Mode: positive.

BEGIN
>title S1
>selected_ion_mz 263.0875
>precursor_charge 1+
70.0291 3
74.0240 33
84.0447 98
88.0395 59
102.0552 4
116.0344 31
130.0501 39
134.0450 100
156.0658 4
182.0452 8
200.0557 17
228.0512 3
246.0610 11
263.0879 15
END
Tentatively Glutamylaspartate, NC(CCC(=O)NC(CC(=O)O)C(=O)O)C(=O)O (C9H14N2O7, [M+H]+). Class: Carboxylic acids and derivatives. Observed at 1.9 min.
Ranked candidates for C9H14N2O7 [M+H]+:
  0.67 Glutamylaspartate, NC(CCC(=O)NC(CC(=O)O)C(=O)O)C(=O)O
  0.33 other

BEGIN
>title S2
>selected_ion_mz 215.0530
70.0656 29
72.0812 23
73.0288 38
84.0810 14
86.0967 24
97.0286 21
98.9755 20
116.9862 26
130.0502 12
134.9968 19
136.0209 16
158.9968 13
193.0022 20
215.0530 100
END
By mass alone: 73.0288 C3H5O2+. Observed at 1.7 min.

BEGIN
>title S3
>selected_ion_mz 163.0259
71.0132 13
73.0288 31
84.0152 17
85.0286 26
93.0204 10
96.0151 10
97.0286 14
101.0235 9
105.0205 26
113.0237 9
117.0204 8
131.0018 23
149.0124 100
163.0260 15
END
By mass alone: 113.0237 C5H5O3+, 101.0235 C4H5O3+, 97.0286 C5H5O2+, 85.0286 C4H5O2+, 73.0288 C3H5O2+, 71.0132 C3H3O2+. Observed at 2.0 min.

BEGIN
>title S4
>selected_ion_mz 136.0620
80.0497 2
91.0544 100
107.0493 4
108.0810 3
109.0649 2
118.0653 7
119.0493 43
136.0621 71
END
The ion is C5H6N5+. Observed at 2.1 min.

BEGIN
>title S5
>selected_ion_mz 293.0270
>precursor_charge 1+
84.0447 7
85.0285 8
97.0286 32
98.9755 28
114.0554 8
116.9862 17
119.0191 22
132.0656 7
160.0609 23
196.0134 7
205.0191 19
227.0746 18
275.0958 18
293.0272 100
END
Tentative composition C8H14KO9+. This ion alone may not settle the call. Observed at 1.6 min.

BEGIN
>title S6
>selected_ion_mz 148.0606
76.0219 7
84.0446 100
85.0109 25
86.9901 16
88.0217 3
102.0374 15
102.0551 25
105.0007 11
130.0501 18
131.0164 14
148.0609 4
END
[M+H]+ of C5H9NO4, probably glutamic acid, NC(CCC(=O)O)C(=O)O. Class: Carboxylic acids and derivatives. Observed at 1.7 min.
Ranked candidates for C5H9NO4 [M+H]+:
  0.72 glutamic acid, NC(CCC(=O)O)C(=O)O
  0.03 4-amino-4-formyloxybutanoic acid, NC(CCC(=O)O)OC=O
  0.03 3-hydroxypropionyl glycine, O=C(O)CNC(=O)CCO (in silico)
  0.22 other

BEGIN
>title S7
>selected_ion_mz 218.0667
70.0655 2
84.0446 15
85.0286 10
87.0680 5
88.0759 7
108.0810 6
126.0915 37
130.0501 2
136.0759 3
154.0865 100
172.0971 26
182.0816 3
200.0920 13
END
The ion is C8H12NO6+. This scan alone may not settle the call. Observed at 1.6 min.

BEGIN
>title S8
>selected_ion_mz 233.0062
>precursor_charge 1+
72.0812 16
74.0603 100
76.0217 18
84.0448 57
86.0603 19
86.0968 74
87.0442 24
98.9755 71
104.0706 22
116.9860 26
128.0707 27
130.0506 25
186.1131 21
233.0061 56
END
By mass alone: 84.0448 C4H6NO+. Observed at 1.6 min.

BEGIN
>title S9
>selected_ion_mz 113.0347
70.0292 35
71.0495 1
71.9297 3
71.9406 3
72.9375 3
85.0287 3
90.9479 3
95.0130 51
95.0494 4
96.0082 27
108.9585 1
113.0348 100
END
The ion is C4H5N2O2+. Observed at 2.3 min.

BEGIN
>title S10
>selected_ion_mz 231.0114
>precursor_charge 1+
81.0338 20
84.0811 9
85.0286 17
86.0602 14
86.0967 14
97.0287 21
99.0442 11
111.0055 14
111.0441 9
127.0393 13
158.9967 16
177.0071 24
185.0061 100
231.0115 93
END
Neutral losses: CH2O2 to 185.0061. Observed at 2.2 min.

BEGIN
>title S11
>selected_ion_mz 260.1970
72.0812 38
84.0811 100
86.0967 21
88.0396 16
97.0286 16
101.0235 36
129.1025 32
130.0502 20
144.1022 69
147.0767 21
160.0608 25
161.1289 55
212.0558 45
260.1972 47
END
Tentatively H-Lys-Leu-OH, CC(C)CC(NC(=O)C(N)CCCCN)C(=O)O or a related isomer (C12H25N3O3, [M+H]+). Class: Carboxylic acids and derivatives. Observed at 1.7 min.

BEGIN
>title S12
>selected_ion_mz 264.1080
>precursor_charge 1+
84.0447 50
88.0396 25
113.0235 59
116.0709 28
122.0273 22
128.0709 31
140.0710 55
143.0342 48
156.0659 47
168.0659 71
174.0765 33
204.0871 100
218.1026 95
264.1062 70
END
Neutral losses: CH2O2 to 218.1026, C2H4O2 to 204.0871, C6H12O6 to 84.0447. By mass alone: 156.0659 C7H10NO3+, 143.0342 C6H7O4+, 140.0710 C7H10NO2+, 128.0709 C6H10NO2+, 116.0709 C5H10NO2+, 113.0235 C5H5O3+, 88.0396 C3H6NO2+, 84.0447 C4H6NO+. Observed at 2.1 min.

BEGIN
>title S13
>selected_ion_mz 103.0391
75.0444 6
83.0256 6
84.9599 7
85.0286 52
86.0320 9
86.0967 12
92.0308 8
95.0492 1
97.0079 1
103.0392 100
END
Neutral losses: H2O to 85.0286, CO to 75.0444. By mass alone: 85.0286 C4H5O2+, 75.0444 C3H7O2+. Observed at 2.1 min.

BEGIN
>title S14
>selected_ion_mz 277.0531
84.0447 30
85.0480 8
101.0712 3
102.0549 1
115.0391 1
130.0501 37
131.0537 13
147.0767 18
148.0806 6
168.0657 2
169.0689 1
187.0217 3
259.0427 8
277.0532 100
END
The ion is C8H14NaO9+. This scan alone may not settle the call. Observed at 1.6 min.

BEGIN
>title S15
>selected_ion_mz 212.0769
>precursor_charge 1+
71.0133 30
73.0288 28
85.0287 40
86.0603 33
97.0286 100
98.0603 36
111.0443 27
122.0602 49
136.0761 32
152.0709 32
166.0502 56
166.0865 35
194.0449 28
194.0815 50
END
Tentative composition C6H14NO7+. Observed at 1.6 min.

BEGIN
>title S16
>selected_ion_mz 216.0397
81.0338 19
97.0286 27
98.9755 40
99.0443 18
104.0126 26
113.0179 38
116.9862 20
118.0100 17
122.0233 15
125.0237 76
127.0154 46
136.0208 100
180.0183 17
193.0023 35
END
Neutral losses: 2 H2O to 180.0183. By mass alone: 125.0237 C6H5O3+, 97.0286 C5H5O2+, 81.0338 C5H5O+. Observed at 1.6 min.

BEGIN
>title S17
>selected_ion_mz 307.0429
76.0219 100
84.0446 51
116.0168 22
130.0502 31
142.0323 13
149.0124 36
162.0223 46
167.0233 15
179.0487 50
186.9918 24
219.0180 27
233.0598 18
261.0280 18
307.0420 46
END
Tentative composition C9H16KO9+. This ion alone may not settle the call. Much of the strong signal is not assigned to this ion. Observed at 2.0 min.

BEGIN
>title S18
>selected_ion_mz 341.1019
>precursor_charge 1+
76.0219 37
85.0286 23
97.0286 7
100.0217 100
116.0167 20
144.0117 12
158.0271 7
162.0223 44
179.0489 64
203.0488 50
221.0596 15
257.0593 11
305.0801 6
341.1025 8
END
Likely formula C11H20N2O8S ([M+H]+, ion C11H21N2O8S+). Class: Carboxylic acids and derivatives. Observed at 1.6 min.

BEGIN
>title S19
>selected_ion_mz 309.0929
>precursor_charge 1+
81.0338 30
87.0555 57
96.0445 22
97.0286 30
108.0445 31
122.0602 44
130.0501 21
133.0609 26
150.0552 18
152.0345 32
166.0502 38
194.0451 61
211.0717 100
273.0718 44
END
Likely formula C10H16N2O9 ([M+H]+, ion C10H17N2O9+). Observed at 1.8 min.
Ranked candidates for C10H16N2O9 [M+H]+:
  0.15 NC(=O)CC(NC(=O)C1OC(O)C(O)C(O)C1O)C(=O)O (in silico)
  0.85 other

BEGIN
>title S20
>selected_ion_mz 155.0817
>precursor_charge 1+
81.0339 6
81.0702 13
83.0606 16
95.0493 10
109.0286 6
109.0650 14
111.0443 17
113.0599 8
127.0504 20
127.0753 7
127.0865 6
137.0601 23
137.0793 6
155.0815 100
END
Assigned ions: 127.0504 C5H7N2O2+, 113.0599 C6H9O2+, 111.0443 C6H7O2+, 95.0493 C6H7O+, 83.0606 C4H7N2+, 81.0702 C6H9+. Likely formula C7H10N2O2 ([M+H]+, ion C7H11N2O2+). Observed at 2.1 min.

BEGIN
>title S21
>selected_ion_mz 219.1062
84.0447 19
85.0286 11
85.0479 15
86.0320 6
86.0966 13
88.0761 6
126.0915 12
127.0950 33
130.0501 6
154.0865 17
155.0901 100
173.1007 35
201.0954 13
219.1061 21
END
The ion is C9H16NO5+. What was isolated is the M+1 isotope of that ion. Observed at 1.6 min.

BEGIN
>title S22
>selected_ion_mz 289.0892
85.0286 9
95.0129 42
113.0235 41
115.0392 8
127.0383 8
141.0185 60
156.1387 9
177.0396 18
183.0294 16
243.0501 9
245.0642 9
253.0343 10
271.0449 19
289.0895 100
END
Tentative composition C10H18NaO8+. This scan alone may not settle the call. Observed at 2.1 min.

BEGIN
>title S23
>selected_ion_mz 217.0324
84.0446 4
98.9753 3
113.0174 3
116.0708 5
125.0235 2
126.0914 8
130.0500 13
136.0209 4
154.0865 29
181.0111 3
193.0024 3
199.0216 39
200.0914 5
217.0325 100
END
Likely formula C6H10O7 ([M+Na]+, ion C6H10NaO7+). Observed at 1.6 min.

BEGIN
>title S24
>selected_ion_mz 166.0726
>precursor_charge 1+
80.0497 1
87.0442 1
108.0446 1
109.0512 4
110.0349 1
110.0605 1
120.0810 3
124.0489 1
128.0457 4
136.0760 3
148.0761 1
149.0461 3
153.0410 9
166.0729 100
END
Likely formula C6H7N5O ([M+H]+, ion C6H8N5O+). Observed at 1.7 min.

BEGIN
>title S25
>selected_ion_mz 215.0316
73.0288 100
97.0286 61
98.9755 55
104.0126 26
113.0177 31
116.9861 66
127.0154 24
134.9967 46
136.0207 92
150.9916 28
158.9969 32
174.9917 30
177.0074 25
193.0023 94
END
Reads as calcium adduct ion (CaC4H12N2O4Na+). Observed at 1.6 min.

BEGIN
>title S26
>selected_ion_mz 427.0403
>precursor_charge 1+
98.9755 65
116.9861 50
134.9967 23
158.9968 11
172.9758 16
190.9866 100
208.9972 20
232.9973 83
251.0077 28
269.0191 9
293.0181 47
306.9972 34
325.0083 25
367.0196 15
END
Formula candidates: C10H21O14P2+ (95% of fragment height); C11H15N4O12S+ (100% of fragment height). If right, neutral C10H20O14P2, [M+H]+. Neutral losses: C2H4O2 to 367.0196, C6H8O6 to 251.0077. Observed at 1.7 min.

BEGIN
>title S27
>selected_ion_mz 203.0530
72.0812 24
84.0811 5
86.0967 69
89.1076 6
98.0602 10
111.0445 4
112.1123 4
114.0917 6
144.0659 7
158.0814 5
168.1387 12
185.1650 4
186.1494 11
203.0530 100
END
By mass alone: 98.0602 C5H8NO+. Observed at 1.8 min.

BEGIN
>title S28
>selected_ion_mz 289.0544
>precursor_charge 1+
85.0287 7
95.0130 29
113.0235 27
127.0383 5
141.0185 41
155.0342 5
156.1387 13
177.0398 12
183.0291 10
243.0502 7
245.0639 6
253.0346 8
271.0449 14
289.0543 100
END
Likely formula C11H12O9 ([M+H]+, ion C11H13O9+). Observed at 2.2 min.

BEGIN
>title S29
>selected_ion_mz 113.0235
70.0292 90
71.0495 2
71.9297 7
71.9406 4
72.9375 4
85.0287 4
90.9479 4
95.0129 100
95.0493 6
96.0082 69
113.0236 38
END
Tentatively 2-Furoic acid, O=C(O)c1ccco1 (C5H4O3, [M+H]+). Observed at 2.2 min.

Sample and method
Organism or sample type: Solanum lycopersicum
Mass spectrometer: Q Exactive
Sample metadata: extract: methanol-water (1:1); method: Scherzo column, positive ESI, Q Exactive; material: Core
Project: Tomato Endophyte Positive Mode
Tags: Tomato, Endophyte
